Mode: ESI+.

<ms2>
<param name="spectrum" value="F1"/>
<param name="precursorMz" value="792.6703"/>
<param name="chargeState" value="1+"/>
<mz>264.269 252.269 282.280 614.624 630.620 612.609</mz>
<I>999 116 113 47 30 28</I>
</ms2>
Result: Likely the lipid HexCer 42:2;O2 (C48H91NO8, [M+H-H2O]+). RT = 23.5 min.
Peak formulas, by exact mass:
- m/z 614.624 C42H80NO+
- m/z 282.280 C18H36NO+
- m/z 264.269 C18H34N+
- m/z 252.269 C17H34N+

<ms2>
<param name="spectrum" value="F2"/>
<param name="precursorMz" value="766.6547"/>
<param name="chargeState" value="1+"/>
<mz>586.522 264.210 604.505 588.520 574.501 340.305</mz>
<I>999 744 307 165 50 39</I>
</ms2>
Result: Composition C46H88NO7+; not identified further. This scan alone may not settle the call. RT = 23.5 min

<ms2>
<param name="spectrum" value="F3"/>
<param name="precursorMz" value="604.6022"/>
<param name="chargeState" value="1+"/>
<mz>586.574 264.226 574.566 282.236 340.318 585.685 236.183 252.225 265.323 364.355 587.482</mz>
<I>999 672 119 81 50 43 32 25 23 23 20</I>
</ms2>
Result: Composition C40H78NO2+; not identified further. This scan alone may not settle the call. RT = 23.6 min

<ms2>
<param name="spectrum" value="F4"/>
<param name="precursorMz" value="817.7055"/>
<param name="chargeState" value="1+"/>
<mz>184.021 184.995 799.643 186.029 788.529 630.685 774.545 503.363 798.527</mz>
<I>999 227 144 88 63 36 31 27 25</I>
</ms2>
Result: Best ion formula, uncertain: C47H96N2O6P+. The selected precursor is its M+2 isotope peak. RT = 23.6 min

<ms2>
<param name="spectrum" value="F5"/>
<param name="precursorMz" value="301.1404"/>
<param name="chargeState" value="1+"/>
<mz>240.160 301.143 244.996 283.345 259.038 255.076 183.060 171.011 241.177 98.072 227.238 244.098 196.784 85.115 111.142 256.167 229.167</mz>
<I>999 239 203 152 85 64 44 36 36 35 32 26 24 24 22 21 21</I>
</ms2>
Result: Composition C16H22NaO4+; not identified further. Another ion of the same compound would help confirm this. Much of the strong signal is not assigned to this ion. RT = 23.6 min

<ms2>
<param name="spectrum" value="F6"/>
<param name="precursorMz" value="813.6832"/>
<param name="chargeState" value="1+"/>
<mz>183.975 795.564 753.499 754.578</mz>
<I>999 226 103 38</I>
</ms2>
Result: Best ion formula, uncertain: C47H94N2O6P+. RT = 23.6 min

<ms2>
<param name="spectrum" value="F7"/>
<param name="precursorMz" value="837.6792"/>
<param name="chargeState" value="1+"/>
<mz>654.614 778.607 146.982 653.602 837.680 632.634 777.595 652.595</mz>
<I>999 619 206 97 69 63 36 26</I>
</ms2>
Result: Likely the lipid SM 42:1;O2 (C47H95N2O6P, [M+Na]+). RT = 23.6 min.
Peak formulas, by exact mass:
- m/z 837.680 C47H95N2NaO6P+ (precursor)
- m/z 778.607 C44H86NNaO6P+ (C3H9N lost)
- m/z 654.614 C42H81NNaO2+
- m/z 146.982 C2H5NaO4P+

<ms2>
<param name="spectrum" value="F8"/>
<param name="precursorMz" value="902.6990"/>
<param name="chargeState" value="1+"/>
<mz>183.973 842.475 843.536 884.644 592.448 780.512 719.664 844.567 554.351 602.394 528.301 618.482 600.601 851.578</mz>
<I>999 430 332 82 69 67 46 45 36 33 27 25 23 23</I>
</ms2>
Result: Best ion formula, uncertain: C54H97NO7P+. This scan alone may not settle the call. Much of the strong signal is not assigned to this ion. RT = 23.7 min

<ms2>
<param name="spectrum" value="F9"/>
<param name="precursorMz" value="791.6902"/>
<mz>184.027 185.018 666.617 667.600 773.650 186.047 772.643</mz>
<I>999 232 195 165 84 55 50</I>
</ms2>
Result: Best ion formula, uncertain: C45H94N2O6P+. The selected precursor is its M+2 isotope peak. RT = 23.7 min

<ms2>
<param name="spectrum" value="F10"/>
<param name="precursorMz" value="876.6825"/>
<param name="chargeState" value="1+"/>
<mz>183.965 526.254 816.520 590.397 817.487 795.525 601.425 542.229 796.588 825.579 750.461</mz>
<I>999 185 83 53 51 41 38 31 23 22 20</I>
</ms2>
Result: Ion C52H95NO7P+, likely [M+H]+ of C52H94NO7P; structure open. This scan alone may not settle the call. RT = 23.8 min.
Peak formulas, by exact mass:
- m/z 590.397 C34H57NO5P+
- m/z 183.965 C2H3NO7P+

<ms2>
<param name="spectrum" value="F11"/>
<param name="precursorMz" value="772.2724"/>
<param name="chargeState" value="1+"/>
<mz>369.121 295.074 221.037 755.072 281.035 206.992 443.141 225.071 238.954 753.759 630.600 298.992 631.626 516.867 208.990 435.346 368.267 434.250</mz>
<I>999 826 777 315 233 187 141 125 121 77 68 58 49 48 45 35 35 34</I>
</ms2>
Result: Likely siloxane background ion. This scan alone may not settle the call. RT = 23.9 min

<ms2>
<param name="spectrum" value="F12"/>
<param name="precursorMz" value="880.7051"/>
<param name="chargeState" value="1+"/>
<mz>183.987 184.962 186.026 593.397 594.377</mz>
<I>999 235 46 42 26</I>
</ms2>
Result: Best ion formula, uncertain: C52H97NO7P+. The selected precursor is its M+2 isotope peak. RT = 24.0 min

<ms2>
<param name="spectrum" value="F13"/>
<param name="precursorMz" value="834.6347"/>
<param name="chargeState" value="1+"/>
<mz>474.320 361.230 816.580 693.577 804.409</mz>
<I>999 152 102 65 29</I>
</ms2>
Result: Composition C49H89NO7P+; not identified further. This scan alone may not settle the call. RT = 24.0 min

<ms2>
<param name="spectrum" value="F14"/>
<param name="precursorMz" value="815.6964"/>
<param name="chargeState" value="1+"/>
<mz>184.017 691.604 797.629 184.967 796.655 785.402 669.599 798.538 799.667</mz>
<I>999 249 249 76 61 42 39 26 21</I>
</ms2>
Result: Best ion formula, uncertain: C47H96N2O6P+. This scan alone may not settle the call. RT = 24.0 min

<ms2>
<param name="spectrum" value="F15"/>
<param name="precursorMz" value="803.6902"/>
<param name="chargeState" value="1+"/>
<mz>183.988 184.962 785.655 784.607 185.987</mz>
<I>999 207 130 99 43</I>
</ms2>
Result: Best ion formula, uncertain: C46H94N2O6P+. The selected precursor is its M+2 isotope peak. RT = 24.0 min

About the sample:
Species: Homo sapiens
MS platform: LTQ Velos ETD
Run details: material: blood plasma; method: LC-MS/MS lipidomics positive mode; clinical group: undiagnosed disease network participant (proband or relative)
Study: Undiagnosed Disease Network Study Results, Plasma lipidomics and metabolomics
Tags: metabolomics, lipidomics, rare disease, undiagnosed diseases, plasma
